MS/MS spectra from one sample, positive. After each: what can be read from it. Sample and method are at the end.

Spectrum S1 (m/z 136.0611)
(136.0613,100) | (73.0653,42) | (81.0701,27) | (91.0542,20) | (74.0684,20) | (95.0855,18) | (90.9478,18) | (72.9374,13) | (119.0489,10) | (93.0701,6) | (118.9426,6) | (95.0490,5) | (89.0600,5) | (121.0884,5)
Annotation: Best ion formula, uncertain: C5H6N5+. tR 2.1 min.

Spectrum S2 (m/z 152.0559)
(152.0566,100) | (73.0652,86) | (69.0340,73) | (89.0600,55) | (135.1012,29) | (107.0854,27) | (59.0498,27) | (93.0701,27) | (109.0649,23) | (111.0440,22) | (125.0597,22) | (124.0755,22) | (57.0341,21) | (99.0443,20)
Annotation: Best ion formula, uncertain: C5H6N5O+. Some main peaks are unassigned, so the spectrum may be mixed. tR 2.1 min.

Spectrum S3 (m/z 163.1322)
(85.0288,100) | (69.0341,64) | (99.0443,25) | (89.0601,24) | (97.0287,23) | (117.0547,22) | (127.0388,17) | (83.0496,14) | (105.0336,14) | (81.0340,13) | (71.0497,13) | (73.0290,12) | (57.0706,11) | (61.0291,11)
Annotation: Ion C8H19O3+, likely [M+H]+ of C8H18O3; structure open. tR 2.1 min.

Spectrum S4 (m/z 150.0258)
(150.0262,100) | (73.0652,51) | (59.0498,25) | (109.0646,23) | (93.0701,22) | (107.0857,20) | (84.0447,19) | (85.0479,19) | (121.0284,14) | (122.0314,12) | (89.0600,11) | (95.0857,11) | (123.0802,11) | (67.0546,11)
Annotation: Precursor loses CO to 122.0314. No confident formula. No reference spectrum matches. tR 2.1 min.

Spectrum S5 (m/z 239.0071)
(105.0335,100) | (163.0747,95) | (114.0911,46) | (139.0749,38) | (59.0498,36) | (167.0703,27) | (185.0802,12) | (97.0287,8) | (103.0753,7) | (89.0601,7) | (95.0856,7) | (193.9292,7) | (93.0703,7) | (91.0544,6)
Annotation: Small ions: 59.0498 C3H7O+. No confident formula. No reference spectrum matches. tR 2.1 min.

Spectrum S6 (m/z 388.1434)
(98.9842,100) | (127.0387,36) C6H7O3+ | (85.0287,35) C4H5O2+ | (129.0179,30) C5H5O4+ | (120.0802,30) | (145.0492,30) C6H9O4+ | (195.0025,27) | (109.0283,24) C6H5O2+ | (191.0545,16) C7H11O6+ | (173.0440,16) C7H9O5+ | (166.0860,15) C9H12NO2+ | (71.0132,15) C3H3O2+ | (97.0286,14) C5H5O2+ | (127.0156,14)
Annotation: Ion formula C13H26NO12+; adduct and structure open. tR 2.1 min.

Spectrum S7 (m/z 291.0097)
(129.0180,100) C5H5O4+ | (139.0022,45) | (157.0128,26) C6H5O5+ | (111.0078,24) C5H3O3+ | (98.9844,19) H4O4P+ | (147.0284,13) C5H7O5+ | (127.0388,12) C6H7O3+ | (139.0385,10) | (157.0488,5) | (130.0214,4) | (175.0235,4)
Annotation: Ion C6H12O11P+, likely [M+H]+ of C6H11O11P; structure open. tR 2.2 min.

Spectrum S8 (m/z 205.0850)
(149.0229,100) C8H5O3+ (C4H8 lost) | (85.0288,71) C4H5O2+ | (188.0914,49) | (90.0552,34) | (138.0544,20) | (87.0444,19) C4H7O2+ | (140.1431,17) | (170.0805,15) | (98.9843,14) | (81.0703,14) C6H9+ | (72.0449,11) | (69.0339,10) C4H5O+ | (71.0495,9) C4H7O+ | (60.0813,9)
Annotation: Best ion formula, uncertain: C12H13O3+. tR 2.2 min.
Structure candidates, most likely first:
- Monobutyl phthalate, CCCCOC(=O)c1ccccc1C(=O)O as [M+H-H2O]+ 0.09
- 1-hydroxy-5-methoxy-1-phenylpenta-1,4-dien-3-one, COC=CC(=O)C=C(O)c1ccccc1 as [M+H]+ 0.04
- none of these 0.87

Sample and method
Listed for the study as a whole: Bacteria, Fungi
Acquired on: Q Exactive Plus
Run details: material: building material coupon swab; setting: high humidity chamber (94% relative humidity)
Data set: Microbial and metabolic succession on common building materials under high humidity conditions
